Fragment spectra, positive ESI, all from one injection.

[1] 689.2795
strong (>30%): 70.066 [C4H8N+] 72.081 [C4H10N+] 86.097 [C5H12N+]
medium (5-30%): 84.044 [C4H6NO+] 84.081 [C5H10N+] 110.071 [C5H8N3+] 120.081 [C8H10N+] 129.102 [C6H13N2O+] 136.076 [C8H10NO+] 179.056 345.142 360.106 [C16H19NNaO7+] 361.117
weak (<5%): 71.069 101.071 [C4H9N2O+] 130.086 [C6H12NO2+] 185.092 [C8H13N2O3+] 215.139 [C10H19N2O3+] 689.274 [C34H42N4NaO10+ precursor]
Assignment: Tentative composition C34H42N4NaO10+. This ion alone may not settle the call. tR 3.2 min.

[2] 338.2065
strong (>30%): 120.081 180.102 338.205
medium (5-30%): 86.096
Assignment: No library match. Candidate ion formulas, none certain: C17H28N3O4+ (score 0.36, explains 82%). Fragments with one fitting formula: 120.081 C8H10N+, 86.096 C5H12N+. tR 3.3 min.

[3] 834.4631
strong (>30%): 70.066 [C4H8N+] 86.097 [C5H12N+] 199.108 [C9H15N2O3+] 227.103
medium (5-30%): 72.081 [C4H10N+] 84.045 [C4H6NO+] 84.081 [C5H10N+] 110.071 [C5H8N3+] 120.081 [C8H10N+] 129.102 [C6H13N2O+] 182.081 [C9H12NO3+] 185.165 [C10H21N2O+] 213.160 [C11H21N2O2+] 215.139 [C10H19N2O3+] 295.165 [C15H23N2O4+] 340.186 [C16H26N3O5+] 521.258
weak (<5%): 102.055 [C4H8NO2+] 155.081 [C7H11N2O2+] 181.098 [C9H13N2O2+] 328.151
Assignment: Tentative composition C40H64N7O12+. tR 3.3 min.
